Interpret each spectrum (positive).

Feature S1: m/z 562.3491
188.0681/10.2 [C9H11NNaO2+], 397.2730/5.4 [C26H37O3+], 560.3123/3.4, 562.3483/100.0 [C33H49NNaO5+ (precursor)]
Best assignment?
[M+Na]+ of C33H49NO5; probably Phe-DCA, CC(CCC(=O)NC(Cc1ccccc1)C(=O)O)C1CCC2C3CCC4CC(O)CCC4(C)C3CC(O)C12C or a near isomer. Likely class: Steroids and steroid derivatives. Eluted at 6.3 min.
Structure candidates for C33H49NO5 [M+Na]+, most likely first: 0.16 Phe-DCA, CC(CCC(=O)NC(Cc1ccccc1)C(=O)O)C1CCC2C3CCC4CC(O)CCC4(C)C3CC(O)C12C; 0.03 CC(CCC(=O)NC(Cc1ccccc1)C(=O)O)C1CCC2C3C(O)CC4CCCCC4(C)C3CC(O)C12C (in silico); 0.81 none of these

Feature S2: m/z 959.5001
109.0276/3.4 [C6H5O2+], 169.0491/6.6 [C8H9O4+], 170.0521/3.2, 331.1023/1.3 [C14H19O9+], 440.3625/1.1, 959.4977/100.0 [C49H76NaO17+ (precursor)]
Best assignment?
Ion C49H76NaO17+, likely [M+Na]+ of C49H76O17; structure open. This ion alone may not settle the call. Eluted at 6.6 min.

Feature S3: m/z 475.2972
147.1161/2.6, 175.0157/2.3, 230.1456/2.2, 251.0454/100.0 [C12H12O4P+], 252.0501/13.6, 269.0616/2.4, 307.1084/97.0 [C16H20O4P+], 308.1111/19.4, 363.1715/63.6 [C20H28O4P+], 364.1725/14.5, 419.2407/4.0, 420.2495/2.4
Which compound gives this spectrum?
Ion C28H44O4P+, likely [M+H]+ of C28H43O4P; structure open. Likely class: Organic phosphoric acids and derivatives. Eluted at 8.2 min.
Structure candidates for C28H43O4P [M+H]+, most likely first: 0.30 bis(2,4-ditert-butylphenyl) hydrogen phosphate, CC(C)(C)c1ccc(OP(=O)(O)Oc2ccc(C(C)(C)C)cc2C(C)(C)C)c(C(C)(C)C)c1; 0.07 bis(2,6-ditert-butylphenyl) hydrogen phosphate, CC(C)(C)c1cccc(C(C)(C)C)c1OP(=O)(O)Oc1c(C(C)(C)C)cccc1C(C)(C)C; 0.04 CC(C)(C)CC(C)(C)c1ccc(OP(=O)(O)Oc2ccc(C(C)(C)CC(C)(C)C)cc2)cc1; 0.03 bis(3,5-ditert-butylphenyl) hydrogen phosphate, CC(C)(C)c1cc(OP(=O)(O)Oc2cc(C(C)(C)C)cc(C(C)(C)C)c2)cc(C(C)(C)C)c1; 0.56 none of these

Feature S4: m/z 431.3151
91.0557/9.1, 107.0830/15.9, 119.0842/100.0 [C9H11+], 129.0513/14.4, 135.0799/89.1 [C9H11O+], 173.0963/7.8 [C12H13O+], 183.1165/11.0 [C14H15+], 295.2069/6.3, 337.2551/9.2, 355.2633/9.3 [C24H35O2+ (C3H8O2 lost)], 356.2651/7.5, 371.2112/6.7, 411.2157/8.0, 429.3348/9.7
Identity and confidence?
Ion formula C27H43O4+; adduct and structure open. Likely class: Steroids and steroid derivatives. This scan alone may not settle the call. Eluted at 5.8 min.
Structure candidates, most likely first: 0.12 CC(CCCC(C)C1CCC2C3C(O)CC4CC(O)C(O)CC4(C)C3CC(O)C12C)C(=O)O as [M+H-2H2O]+; 0.05 CC1=C(CCC(C)CO)OC2CC3C4CCC5CC(O)CCC5(C)C4CC(=O)C3(C)C12 as [M+H]+; 0.83 none of these

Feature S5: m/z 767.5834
135.1151/4.4 [C10H15+], 247.1709/5.1, 261.1855/3.8, 309.2574/8.6 [C23H33+], 339.2678/11.9 [C24H35O+], 340.2723/4.4, 343.2614/12.4 [C23H35O2+], 355.2644/12.6, 357.2785/100.0 [C24H37O2+], 358.2826/26.2, 373.2725/17.4 [C24H37O3+], 374.2799/4.6, 375.2872/5.0 [C24H39O3+], 391.2839/8.3 [C24H39O4+]
Annotation?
Tentatively CC(CCC(=O)OC1CCC2(C)C(C1)CC(O)C1C2CCC2(C)C(C(C)CCC(=O)O)CCC12)C1CCC2C3C(O)CC4CC(O)CCC4(C)C3CCC12C or a related isomer (C48H78O7, [M+H]+). Likely class: Steroids and steroid derivatives. Eluted at 5.6 min.
Structure candidates for C48H78O7 [M+H]+, most likely first: 0.10 CC(CCC(=O)OC1CCC2(C)C(CCC3C2CC(O)C2(C)C(C(C)CCC(=O)O)CCC32)C1)C1CCC2C3CCC4CC(O)CCC4(C)C3CC(O)C12C; 0.10 CC(CCC(=O)OC1CCC2(C)C(C1)CC(O)C1C2CCC2(C)C(C(C)CCC(=O)O)CCC12)C1CCC2C3C(O)CC4CC(O)CCC4(C)C3CCC12C; 0.04 CC(CCC(=O)O)C1CCC2C3C(O)CC4CC(OC(=O)CCC(C)C5CCC6C7CCC8CC(O)CCC8(C)C7CC(O)C56C)CCC4(C)C3CCC12C; 0.03 CC(CCC(=O)OC1CCC2(C)C(CCC3C2CC(O)C2(C)C(C(C)CCC(=O)O)CCC32)C1)C1CCC2C3C(O)CC4CC(O)CCC4(C)C3CCC12C; 0.73 none of these

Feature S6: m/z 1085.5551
127.0385/11.7 [C6H7O3+], 141.0178/10.3 [C6H5O4+], 145.0491/31.4 [C6H9O4+], 163.0585/15.6 [C6H11O5+], 203.1791/12.9 [C15H23+], 217.1941/8.6 [C16H25+], 321.0772/8.3, 365.3210/9.1, 405.3529/27.8 [C23H49O5+], 423.3614/100.0 [C30H47O+], 424.3651/39.9, 567.4049/13.3, 581.3830/8.2, 599.3840/10.1
What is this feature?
Tentatively CC1=C(O)C(=O)CC(OC2CC(C)(C)CC3C4=CCC5C6(C)CCC(OC7OC(C(=O)O)C(O)C(O)C7OC7OC(CO)C(O)C(O)C7OC7OC(CO)C(O)C(O)C7O)C(C)(CO)C6CCC5(C)C4(C)CCC23C)O1 or a related isomer (C54H84O22, [M+H]+). Likely class: Prenol lipids. Eluted at 5.5 min.
Structure candidates for C54H84O22 [M+H]+, most likely first: 0.69 CC1=C(O)C(=O)CC(OC2CC(C)(C)CC3C4=CCC5C6(C)CCC(OC7OC(C(=O)O)C(O)C(O)C7OC7OC(CO)C(O)C(O)C7OC7OC(CO)C(O)C(O)C7O)C(C)(CO)C6CCC5(C)C4(C)CCC23C)O1; 0.07 CC1=C(O)C(=O)CC(OC23CCC(C)(C)CC2C2=CCC4C5(C)CCC(OC6OC(C(=O)O)C(O)C(O)C6OC6OC(CO)C(O)C(O)C6OC6OC(CO)C(O)C(O)C6O)C(C)(CO)C5CCC4(C)C2(C)CC3C)O1; 0.24 none of these

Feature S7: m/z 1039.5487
127.0390/6.8 [C6H7O3+], 141.0171/5.4 [C6H5O4+], 145.0481/18.5 [C6H9O4+], 147.0646/5.0 [C6H11O4+], 201.1627/5.3 [C15H21+], 217.1956/10.1, 405.3513/20.7 [C30H45+], 423.3616/100.0 [C30H47O+], 424.3652/31.3, 425.3707/6.6, 441.3696/4.9 [C30H49O2+], 567.4040/12.3, 581.3826/5.1 [C36H53O6+], 599.3947/7.2
Identity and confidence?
[M+H]+ of C53H82O20; probably 3-Rha(1-2)Ara(1-2)GluA-22-DDMP Soyasaponenol B (NMR), CC1=C(O)C(=O)CC(OC2CC(C)(C)CC3C4=CCC5C6(C)CCC(OC7OC(C(=O)O)C(O)C(O)C7OC7OCC(O)C(O)C7OC7OC(C)C(O)C(O)C7O)C(C)(CO)C6CCC5(C)C4(C)CCC23C)O1 or a near isomer. Likely class: Organooxygen compounds. Eluted at 5.7 min.
Structure candidates for C53H82O20 [M+H]+, most likely first: 0.80 3-Rha(1-2)Ara(1-2)GluA-22-DDMP Soyasaponenol B (NMR), CC1=C(O)C(=O)CC(OC2CC(C)(C)CC3C4=CCC5C6(C)CCC(OC7OC(C(=O)O)C(O)C(O)C7OC7OCC(O)C(O)C7OC7OC(C)C(O)C(O)C7O)C(C)(CO)C6CCC5(C)C4(C)CCC23C)O1; 0.20 none of these

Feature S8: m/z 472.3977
85.0275/19.2 [C4H5O2+], 119.0840/3.6 [C9H11+], 167.1418/4.4 [C11H19O+], 171.0639/5.0 [C8H11O4+], 175.1432/3.9, 255.1601/7.7, 297.2038/4.9, 395.3123/5.7 [C24H43O4+ (C3H11NO lost)], 396.3119/4.2, 431.2410/5.2, 449.2564/5.3, 454.3894/4.4 [C27H52NO4+ (H2O lost)], 470.3776/5.3, 472.4000/100.0 [C27H54NO5+ (precursor)]
Which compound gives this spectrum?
Ion formula probably C27H54NO5+. Eluted at 5.9 min.

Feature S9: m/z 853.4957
109.0282/25.1 [C6H5O2+], 127.0383/22.4 [C6H7O3+], 169.0489/28.9 [C8H9O4+], 187.0601/46.5 [C8H11O5+], 188.0619/4.6, 229.0711/7.9, 247.0800/40.4 [C10H15O7+], 421.3456/6.0 [C30H45O+], 437.1931/100.0 [C26H29O6+], 438.1960/31.6, 439.3590/8.9, 440.3619/4.5, 457.3664/12.1 [C30H49O3+], 458.3636/3.8
Annotation?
Ion C45H73O15+, likely [M+H]+ of C45H72O15; structure open. Likely class: Prenol lipids. Eluted at 5.8 min.

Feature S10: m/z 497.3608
121.1002/6.9 [C9H13+], 123.1158/9.8 [C9H15+], 135.1161/9.0 [C10H15+], 149.1322/9.7 [C11H17+], 161.1322/6.9 [C12H17+], 175.1499/7.7, 189.1606/11.8, 201.1637/8.6 [C15H21+], 207.1746/6.6 [C14H23O+], 219.1737/7.0 [C15H23O+], 421.3445/9.1 [C30H45O+ (C2H4O3 lost)], 439.3529/10.1 [C30H47O2+ (C2H2O2 lost)], 457.3705/7.0, 497.3599/100.0 [C32H49O4+ (precursor)]
Best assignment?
Ion formula probably C32H49O4+. This scan alone may not settle the call. Eluted at 6.4 min.

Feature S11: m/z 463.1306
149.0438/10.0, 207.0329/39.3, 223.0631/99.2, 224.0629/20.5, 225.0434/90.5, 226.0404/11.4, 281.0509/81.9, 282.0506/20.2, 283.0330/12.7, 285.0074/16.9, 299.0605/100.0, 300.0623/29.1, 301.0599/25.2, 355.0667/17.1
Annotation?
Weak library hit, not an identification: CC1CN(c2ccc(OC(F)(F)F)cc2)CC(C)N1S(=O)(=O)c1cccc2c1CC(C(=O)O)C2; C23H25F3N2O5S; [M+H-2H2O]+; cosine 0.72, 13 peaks. Eluted at 7.8 min.

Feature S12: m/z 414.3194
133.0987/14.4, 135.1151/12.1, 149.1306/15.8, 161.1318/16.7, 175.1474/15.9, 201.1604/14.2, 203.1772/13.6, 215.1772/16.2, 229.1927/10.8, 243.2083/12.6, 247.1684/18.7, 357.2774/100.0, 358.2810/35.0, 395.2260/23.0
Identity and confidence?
Ion formula C23H44NO5+; adduct and structure open. This scan alone may not settle the call. Much of the strong signal is not assigned to this ion. Eluted at 5.9 min.

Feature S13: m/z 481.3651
135.1164/31.7 [C10H15+], 147.1164/31.7 [C11H15+], 161.1320/27.6 [C12H17+], 163.1476/39.6 [C12H19+], 175.1474/24.9 [C13H19+], 177.1614/25.8, 189.1631/29.1 [C14H21+], 203.1789/45.0 [C15H23+], 215.1803/38.6, 219.1730/24.3 [C15H23O+], 229.1948/30.9 [C17H25+], 423.3625/44.2 [C30H47O+ (H3NaO2 lost)], 441.3762/29.7, 481.3627/100.0 [C30H50NaO3+ (precursor)]
What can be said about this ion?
Ion C30H50NaO3+, likely [M+Na]+ of C30H50O3; structure open. Eluted at 7.3 min.

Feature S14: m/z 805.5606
357.2770/11.4 [C24H37O2+], 358.2769/2.3, 413.2665/100.0, 414.2713/19.4, 415.2814/85.9, 416.2834/14.6, 433.2927/12.3
Best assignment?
Ion C48H78NaO8+, likely [M+Na]+ of C48H78O8; structure open. This ion alone may not settle the call. Eluted at 6.0 min.

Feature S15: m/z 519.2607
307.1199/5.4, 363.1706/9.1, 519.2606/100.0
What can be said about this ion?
Ion formula probably C32H36N2NaO3+. This ion alone may not settle the call. Eluted at 8.3 min.

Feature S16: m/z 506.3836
86.0959/29.9 [C5H12N+], 132.1010/100.0 [C6H14NO2+], 133.1019/15.9, 147.1160/11.5 [C11H15+], 159.1151/12.1 [C12H15+], 211.1470/12.5 [C16H19+], 214.1426/13.5 [C11H20NO3+], 215.1779/22.8 [C16H23+], 229.1591/14.6, 321.2569/46.6, 339.2673/67.1, 340.2697/21.3, 470.3612/97.1 [C30H48NO3+ (2 H2O lost)], 471.3661/33.9
Which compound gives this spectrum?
[M+H]+ of C30H51NO5; probably leucinodeoxycholic acid, CC(C)CC(NC(=O)CCC(C)C1CCC2C3CCC4CC(O)CCC4(C)C3CC(O)C12C)C(=O)O or a near isomer. Likely class: Steroids and steroid derivatives. Eluted at 6.2 min.
Structure candidates for C30H51NO5 [M+H]+, most likely first: 0.75 leucinodeoxycholic acid, CC(C)CC(NC(=O)CCC(C)C1CCC2C3CCC4CC(O)CCC4(C)C3CC(O)C12C)C(=O)O; 0.03 Ile-DCA, CCC(C)C(NC(=O)CCC(C)C1CCC2C3CCC4CC(O)CCC4(C)C3CC(O)C12C)C(=O)O; 0.22 none of these

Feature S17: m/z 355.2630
85.0278/100.0 [C4H5O2+], 85.1012/2.6, 86.0326/3.9, 93.0699/2.5, 129.0774/4.6, 133.0992/2.8, 144.0999/15.1, 145.1004/4.2, 149.1327/3.6, 161.1338/5.7, 197.1889/15.2 [C13H25O+], 247.1675/2.6, 299.2205/23.1, 309.2527/3.8
Best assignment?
Ion formula probably C24H35O2+. This spectrum alone may not be enough to confirm it. Eluted at 5.7 min.

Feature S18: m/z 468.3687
95.0849/7.5 [C7H11+], 145.0981/9.4, 159.1146/11.1, 213.1593/7.5, 254.1976/8.1, 287.2048/6.9, 289.2119/6.4, 395.2915/6.2, 397.3087/100.0 [C27H41O2+ (H9NO3 lost)], 398.3141/27.7, 399.3176/5.4, 413.2414/4.9, 415.2976/8.6, 449.2576/8.7
What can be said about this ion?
[M+NH4]+ of C27H46O5; probably trihydroxycholestanoic acid, CC(CCCC(C)C1CCC2C3C(O)CC4CC(O)CCC4(C)C3CC(O)C12C)C(=O)O or a near isomer. Likely class: Steroids and steroid derivatives. Eluted at 6.1 min.
Structure candidates for C27H46O5 [M+NH4]+, most likely first: 0.10 trihydroxycholestanoic acid, CC(CCCC(C)C1CCC2C3C(O)CC4CC(O)CCC4(C)C3CC(O)C12C)C(=O)O; 0.05 CCCC1C(O)C2C(CC(O)C3(C)C(C(C)CCC(=O)O)CCC23)C2(C)CCC(O)CC12; 0.04 1beta,3alpha,7alpha-trihydroxy-5beta-cholestan-26-oic acid, CC(CCCC(C)C1CCC2C3C(O)CC4CC(O)CC(O)C4(C)C3CCC12C)C(=O)O; 0.04 CC(CCCC(C)C1C(O)CC2C3C(O)CC4CC(O)CCC4(C)C3CCC21C)C(=O)O; 0.77 none of these

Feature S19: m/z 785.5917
215.1782/3.7, 309.2574/58.6 [C23H33+], 310.2613/23.9, 337.2522/20.3 [C24H33O+], 338.2556/8.9, 355.2629/87.3 [C24H35O2+], 356.2663/40.9, 357.2766/18.5 [C24H37O2+], 358.2799/4.5, 373.2735/100.0 [C24H37O3+], 374.2768/45.5, 375.2804/7.5, 391.2834/43.4 [C24H39O4+], 392.2863/19.9
What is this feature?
Ion formula probably C48H81O8+. Eluted at 5.6 min.

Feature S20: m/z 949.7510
135.1153/5.6 [C10H15+], 189.1623/9.7 [C14H21+], 193.1582/6.2 [C13H21O+], 195.1732/5.8 [C13H23O+], 207.1729/5.4 [C14H23O+], 219.1747/7.0, 233.1878/5.5 [C16H25O+], 263.2005/12.0 [C17H27O2+], 399.3221/5.9 [C27H43O2+], 421.3459/18.4 [C30H45O+], 439.3571/44.1 [C30H47O2+], 440.3595/14.9, 457.3679/100.0 [C30H49O3+], 458.3715/28.0
Which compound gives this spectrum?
Ion formula probably C60H101O8+. Eluted at 6.4 min.

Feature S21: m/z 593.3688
145.1026/13.9, 147.1129/11.7, 173.0974/12.9, 227.1411/20.4 [C16H19O+], 245.2237/12.4 [C18H29+], 259.2414/11.1 [C19H31+], 269.1905/18.1, 363.3039/14.6 [C27H39+], 364.3172/11.2, 381.3141/100.0 [C27H41O+], 382.3190/26.6, 399.3250/79.7 [C27H43O2+], 400.3305/32.6, 417.3342/43.2 [C27H45O3+]
What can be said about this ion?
Ion C33H53O9+, likely [M+H]+ of C33H52O9; structure open. Eluted at 5.9 min.

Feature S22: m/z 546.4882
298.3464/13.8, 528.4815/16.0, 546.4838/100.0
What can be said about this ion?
Ion formula probably C35H64NO3+. This scan alone may not settle the call. Eluted at 8.7 min.

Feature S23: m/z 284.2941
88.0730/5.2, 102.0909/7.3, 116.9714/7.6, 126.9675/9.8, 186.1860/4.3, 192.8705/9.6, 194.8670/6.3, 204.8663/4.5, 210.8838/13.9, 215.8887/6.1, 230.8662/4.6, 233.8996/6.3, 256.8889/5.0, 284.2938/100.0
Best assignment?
Ion formula probably C18H38NO+. Eluted at 8.5 min.

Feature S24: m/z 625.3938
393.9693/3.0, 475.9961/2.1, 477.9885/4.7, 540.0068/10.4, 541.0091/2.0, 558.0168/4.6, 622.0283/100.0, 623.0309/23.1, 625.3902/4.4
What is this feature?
Ion formula probably C34H57O10+. This spectrum alone may not be enough to confirm it. Much of the strong signal is not assigned to this ion. Eluted at 6.7 min.

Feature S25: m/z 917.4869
109.0287/3.6 [C6H5O2+], 169.0490/5.0 [C8H9O4+], 289.0935/4.1, 528.3664/6.2 [C29H52O8+•], 917.4848/100.0 [C47H74NaO16+ (precursor)]
What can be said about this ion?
Ion C47H74NaO16+, likely [M+Na]+ of C47H74O16; structure open. This ion alone may not settle the call. Eluted at 6.2 min.

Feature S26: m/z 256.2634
88.0745/12.7 [C4H10NO+], 102.0910/7.2 [C5H12NO+], 116.1049/7.3, 144.1420/4.4, 186.1856/5.2, 256.2625/100.0 [C16H34NO+ (precursor)]
What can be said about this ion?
Ion C16H34NO+, likely [M+H]+ of C16H33NO; structure open. This scan alone may not settle the call. Eluted at 7.8 min.
Structure candidates for C16H33NO [M+H]+, most likely first: 0.29 Palmitamide, CCCCCCCCCCCCCCCC(N)=O; 0.08 4-Dodecylmorpholine, CCCCCCCCCCCCN1CCOCC1; 0.04 N-(12-methyltridecyl)acetamide, CC(=O)NCCCCCCCCCCCC(C)C; 0.59 none of these

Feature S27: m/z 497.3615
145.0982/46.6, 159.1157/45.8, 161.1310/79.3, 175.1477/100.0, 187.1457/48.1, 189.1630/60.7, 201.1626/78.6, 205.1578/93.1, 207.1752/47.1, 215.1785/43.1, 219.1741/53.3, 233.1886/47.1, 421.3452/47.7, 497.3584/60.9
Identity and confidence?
By mass alone: 161.1310 C12H17+, 159.1157 C12H15+. Eluted at 5.9 min.

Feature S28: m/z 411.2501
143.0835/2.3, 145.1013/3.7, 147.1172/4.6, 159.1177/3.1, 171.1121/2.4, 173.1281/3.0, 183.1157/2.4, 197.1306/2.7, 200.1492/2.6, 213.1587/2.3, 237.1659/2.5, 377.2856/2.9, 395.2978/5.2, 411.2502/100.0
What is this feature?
Ion formula C24H36NaO4+; adduct and structure open. This scan alone may not settle the call. Eluted at 5.7 min.

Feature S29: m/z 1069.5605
127.0381/9.7 [C6H7O3+], 141.0170/6.1 [C6H5O4+], 145.0487/30.0 [C6H9O4+], 147.0643/6.9 [C6H11O4+], 201.1642/5.6, 203.1778/6.5 [C15H23+], 217.1948/9.4 [C16H25+], 405.3518/25.3 [C30H45+], 406.3546/7.9, 423.3621/100.0 [C30H47O+], 424.3648/33.8, 567.4055/13.1, 581.3833/7.0, 599.3936/8.1
What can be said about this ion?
[M+H]+ of C54H84O21; probably Soyasaponin bg, CC1=C(O)C(=O)CC(OC2CC(C)(C)CC3C4=CCC5C6(C)CCC(OC7OC(C(=O)O)C(O)C(O)C7OC7OC(CO)C(O)C(O)C7OC7OC(C)C(O)C(O)C7O)C(C)(CO)C6CCC5(C)C4(C)CCC23C)O1 or a near isomer. Eluted at 5.6 min.
Structure candidates for C54H84O21 [M+H]+, most likely first: 0.72 Soyasaponin bg, CC1=C(O)C(=O)CC(OC2CC(C)(C)CC3C4=CCC5C6(C)CCC(OC7OC(C(=O)O)C(O)C(O)C7OC7OC(CO)C(O)C(O)C7OC7OC(C)C(O)C(O)C7O)C(C)(CO)C6CCC5(C)C4(C)CCC23C)O1; 0.28 none of these

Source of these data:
Organism or sample type: Acinonyx jubatus
MS platform: maXis
Study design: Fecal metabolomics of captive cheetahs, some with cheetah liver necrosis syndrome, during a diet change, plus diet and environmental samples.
Material: feces
Treatment: Special Beef diet
Health: healthy
Title: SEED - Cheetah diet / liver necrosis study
